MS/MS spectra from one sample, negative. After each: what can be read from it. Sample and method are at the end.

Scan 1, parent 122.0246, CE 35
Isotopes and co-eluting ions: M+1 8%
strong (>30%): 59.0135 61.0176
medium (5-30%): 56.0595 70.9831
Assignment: The ion is C6H4NO2-. This scan alone may not settle the call. Retention 15.1 min.

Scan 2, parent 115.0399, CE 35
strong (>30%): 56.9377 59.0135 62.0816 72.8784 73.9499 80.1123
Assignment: The ion is C5H7O3-. This scan alone may not settle the call. Much of the strong signal is not assigned to this ion. The spectrum may be mixed. Retention 15.1 min.

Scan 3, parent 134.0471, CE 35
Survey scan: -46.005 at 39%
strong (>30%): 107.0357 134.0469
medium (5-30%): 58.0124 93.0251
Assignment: The ion is C5H4N5-. Retention 15.1 min.

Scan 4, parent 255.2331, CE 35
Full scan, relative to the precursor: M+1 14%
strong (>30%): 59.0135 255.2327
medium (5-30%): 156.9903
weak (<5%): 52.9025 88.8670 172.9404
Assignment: Ion C16H31O2-, likely [M-H]- of C16H32O2; structure open. Confidence 0.73. Retention 15.1 min.
Peak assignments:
  255.2327: C16H31O2- (precursor)
  59.0135: C2H3O2- (C14H28 lost)
Chance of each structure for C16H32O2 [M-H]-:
  Tetradecyl acetate, CCCCCCCCCCCCCCOC(C)=O: 25%
  tetradecan-2-yl acetate, CCCCCCCCCCCCC(C)OC(C)=O: 4%
  none of these: 71%

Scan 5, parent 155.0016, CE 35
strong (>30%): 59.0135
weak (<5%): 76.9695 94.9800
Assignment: Ion formula probably C3H7O5S-. This spectrum alone may not be enough to confirm it. Confidence 0.81. Retention 15.1 min.
Peak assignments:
  59.0135: C2H3O2- (CH4O3S lost)
Chance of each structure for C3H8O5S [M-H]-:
  LLQ, O=S(=O)(O)CC(O)CO: 45%
  2,2-dihydroxypropane-1-sulfonic acid, CC(O)(O)CS(=O)(=O)O: 3%
  none of these: 52%

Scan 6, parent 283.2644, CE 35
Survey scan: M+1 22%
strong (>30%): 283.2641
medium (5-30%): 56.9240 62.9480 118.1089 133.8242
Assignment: Ion formula probably C18H35O2-. Retention 15.1 min.

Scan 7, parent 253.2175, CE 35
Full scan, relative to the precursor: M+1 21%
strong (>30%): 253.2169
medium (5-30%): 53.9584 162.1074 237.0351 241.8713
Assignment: Ion formula probably C16H29O2-. Retention 15.1 min.

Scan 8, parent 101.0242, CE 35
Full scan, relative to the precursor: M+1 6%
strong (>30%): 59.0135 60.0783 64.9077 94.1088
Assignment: The ion is C4H5O3-. This scan alone may not settle the call. Much of the strong signal is not assigned to this ion. Retention 15.1 min.

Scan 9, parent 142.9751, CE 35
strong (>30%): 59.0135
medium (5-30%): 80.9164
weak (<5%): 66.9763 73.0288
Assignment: Ion formula probably C2H4ClO5-. Another ion of the same compound would help confirm this. Confidence 0.81. The spectrum may be mixed. Retention 15.1 min.

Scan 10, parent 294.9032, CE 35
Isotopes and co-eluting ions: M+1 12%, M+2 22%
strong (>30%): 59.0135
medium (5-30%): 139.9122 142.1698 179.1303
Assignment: Likely salt cluster ion: C4H6O8ClK2-. This scan alone may not settle the call. Confidence 0.95. Retention 15.1 min.

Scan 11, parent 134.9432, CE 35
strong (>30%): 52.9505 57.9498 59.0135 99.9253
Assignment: Reads as inorganic or metal-containing ion. Confidence 0.65. The spectrum may be mixed. Retention 15.2 min.

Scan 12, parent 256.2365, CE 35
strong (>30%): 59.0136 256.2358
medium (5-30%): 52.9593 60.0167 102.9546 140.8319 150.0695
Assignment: Ion C16H31O2-, likely [M-H]- of C16H32O2; structure open. What was isolated is the M+1 isotope of that ion. Confidence 0.72. Retention 15.2 min.

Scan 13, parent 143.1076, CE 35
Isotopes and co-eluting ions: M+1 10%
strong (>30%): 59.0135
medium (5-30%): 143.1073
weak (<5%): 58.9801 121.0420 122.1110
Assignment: Ion C8H15O2-, likely [M-H]- of C8H16O2; structure open. Confidence 0.81. Retention 15.2 min.
Peak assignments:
  143.1073: C8H15O2- (precursor)
  59.0135: C2H3O2- (C6H12 lost)
Chance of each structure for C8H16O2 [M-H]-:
  Hexyl acetate, CCCCCCOC(C)=O: 25%
  none of these: 75%

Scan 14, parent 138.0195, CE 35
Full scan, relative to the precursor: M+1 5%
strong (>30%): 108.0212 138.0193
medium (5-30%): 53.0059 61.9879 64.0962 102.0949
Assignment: The ion is C6H4NO3-. Retention 15.2 min.

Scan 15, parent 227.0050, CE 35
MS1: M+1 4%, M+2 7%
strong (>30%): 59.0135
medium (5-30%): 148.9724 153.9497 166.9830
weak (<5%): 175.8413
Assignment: Precursor loses C2H4O2 to 166.9830. Candidate ion formulas, none certain: C8H8N2O2PS- 0.13. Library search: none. Retention 15.2 min.

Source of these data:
Organism: Vibrio cholerae
Instrument: Thermo Fusion Orbitrap
Study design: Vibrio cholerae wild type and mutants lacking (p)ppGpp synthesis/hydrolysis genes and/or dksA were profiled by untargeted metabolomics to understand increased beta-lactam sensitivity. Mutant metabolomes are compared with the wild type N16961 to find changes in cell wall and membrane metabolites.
Strain: N16961 background
Method: hilic neg
Material: bacterial cells
Sample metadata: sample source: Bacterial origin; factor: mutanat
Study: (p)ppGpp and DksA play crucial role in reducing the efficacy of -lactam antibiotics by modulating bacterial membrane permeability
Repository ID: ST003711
